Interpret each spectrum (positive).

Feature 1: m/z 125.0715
strong (>30%): 42.034 [C2H4N+ loss of C4H5NO] 84.045 [C4H6NO+ loss of C2H3N]
medium (5-30%): 43.018 [C2H3O+ loss of C4H6N2] 68.047 80.054 82.049 91.051 97.074 107.068 125.068
-> Ion formula probably C6H9N2O+. A better scan would help confirm this. tR 9.9 min.

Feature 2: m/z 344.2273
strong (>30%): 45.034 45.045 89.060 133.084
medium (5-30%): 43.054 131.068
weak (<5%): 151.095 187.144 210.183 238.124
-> Fragments with one fitting formula: 89.060 C4H9O2+, 45.034 C2H5O+, 43.054 C3H7+. Formula: undetermined. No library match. tR 9.9 min.

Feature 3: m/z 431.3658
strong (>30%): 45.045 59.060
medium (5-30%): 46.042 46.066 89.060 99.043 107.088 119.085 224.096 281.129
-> Fragments with one fitting formula: 119.085 C9H11+, 89.060 C4H9O2+, 59.060 C2H7N2+. Formula: undetermined. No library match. tR 9.9 min.

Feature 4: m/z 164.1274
strong (>30%): 45.033 [C2H5O+ loss of C5H13NO2] 58.065 [C3H8N+ loss of C4H10O3] 88.075 [C4H10NO+ loss of C3H8O2] 102.092 [C5H12NO+ loss of C2H6O2] 120.101 [C5H14NO2+ loss of C2H4O] 164.127 [C7H18NO3+ precursor]
medium (5-30%): 82.047 121.087 [C5H13O3+ loss of C2H5N] 123.065
weak (<5%): 106.038
-> Likely tris(2-hydroxyethyl)-methylazanium, C[N+](CCO)(CCO)CCO (C7H18NO3, [M]+). Class: Organonitrogen compounds. tR 10.0 min.
Ranked candidates for C7H18NO3 [M]+: tris(2-hydroxyethyl)-methylazanium, C[N+](CCO)(CCO)CCO: 0.73; not listed: 0.27

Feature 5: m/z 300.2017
strong (>30%): 45.035 89.060 [C4H9O2+ (*CCOCCO)]
medium (5-30%): 108.089 133.085 [C6H13O3+ (*CCOCCOCCO)] 193.056 210.182 247.202
weak (<5%): 151.145 177.107 255.139
-> Likely Hexaethylene glycol, OCCOCCOCCOCCOCCOCCO (C12H26O7, [M+NH4]+). tR 10.0 min.
Ranked candidates for C12H26O7 [M+NH4]+: Hexaethylene glycol, OCCOCCOCCOCCOCCOCCO: 0.89; not listed: 0.11

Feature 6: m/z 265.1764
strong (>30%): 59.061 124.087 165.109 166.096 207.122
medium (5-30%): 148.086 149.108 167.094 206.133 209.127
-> Fragments with one fitting formula: 166.096 C8H12N3O+, 148.086 C8H10N3+, 59.061 C2H7N2+. Formula: undetermined. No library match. tR 10.2 min.

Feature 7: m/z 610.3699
strong (>30%): 184.072 [C5H15NO4P+] 610.371 [C29H57NO10P+ precursor]
medium (5-30%): 60.080 [C3H10N+] 71.072 124.997 222.085 355.070 356.068 489.059 543.226
-> Tentatively the lipid PC 21:1;O2 (C29H56NO10P, [M+H]+). tR 10.2 min.

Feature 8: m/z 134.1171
strong (>30%): 45.034 [C2H5O+ loss of C4H11NO] 86.096 [C5H12N+ loss of CH4O2]
medium (5-30%): 64.927 79.053 80.048 116.103 117.042 134.116 [C6H16NO2+ precursor]
weak (<5%): 105.954
-> Ion formula probably C6H16NO2+. This spectrum alone may not be enough to confirm it. tR 10.5 min.

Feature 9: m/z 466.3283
strong (>30%): 44.050 [C2H6N+] 294.315 [C20H40N+ loss of C3H9O6P] 466.327 [C23H49NO6P+ precursor]
medium (5-30%): 45.046 56.049 [C3H6N+] 108.054 295.309 312.327 [C20H42NO+ loss of C3H7O5P] 392.293 [C20H43NO4P+ loss of C3H6O2] 448.316 [C23H47NO5P+ loss of H2O]
-> Probably LPE O-18:1, C23H48NO6P, as [M+H]+. tR 10.5 min.

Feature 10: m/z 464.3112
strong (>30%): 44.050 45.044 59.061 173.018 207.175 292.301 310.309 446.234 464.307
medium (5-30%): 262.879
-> Fragments with one fitting formula: 59.061 C2H7N2+, 44.050 C2H6N+. Formula candidates: C25H42N3O5+ 0.33. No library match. tR 10.6 min.

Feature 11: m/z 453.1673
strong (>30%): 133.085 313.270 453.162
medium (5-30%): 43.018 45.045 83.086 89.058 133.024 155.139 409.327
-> Fragments with one fitting formula: 83.086 C6H11+, 43.018 C2H3O+. Formula: undetermined. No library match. tR 10.9 min.

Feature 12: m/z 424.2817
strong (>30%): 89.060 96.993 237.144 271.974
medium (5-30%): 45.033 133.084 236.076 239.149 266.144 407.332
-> Fragments with one fitting formula: 89.060 C4H9O2+, 45.033 C2H5O+. Formula: undetermined. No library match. tR 11.5 min.

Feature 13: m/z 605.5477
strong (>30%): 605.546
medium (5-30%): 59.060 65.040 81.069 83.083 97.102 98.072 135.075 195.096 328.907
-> Ion formula probably C39H73O4+. tR 12.6 min.

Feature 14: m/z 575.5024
strong (>30%): 575.502 [C37H67O4+ precursor]
medium (5-30%): 45.045 57.069 [C4H9+] 69.070 [C5H9+] 71.086 [C5H11+] 95.085 [C7H11+] 263.233
weak (<5%): 79.054 [C6H7+] 93.069 96.090
-> Likely formula C37H68O5 ([M+H-H2O]+, ion C37H67O4+). Class: Glycerolipids. tR 12.6 min.

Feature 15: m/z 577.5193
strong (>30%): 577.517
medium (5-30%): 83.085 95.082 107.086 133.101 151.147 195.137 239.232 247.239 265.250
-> Fragments with one fitting formula: 151.147 C11H19+, 133.101 C10H13+, 107.086 C8H11+, 83.085 C6H11+. Formula: undetermined. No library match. tR 12.7 min.

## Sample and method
Source: Homo sapiens
Mass spectrometer: 6545 Q-TOF LC/MS
Study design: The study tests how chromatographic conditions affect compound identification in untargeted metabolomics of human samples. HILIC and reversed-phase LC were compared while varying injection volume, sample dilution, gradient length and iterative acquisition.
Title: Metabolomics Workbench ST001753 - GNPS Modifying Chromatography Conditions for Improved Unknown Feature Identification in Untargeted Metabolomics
Tags: GNPS
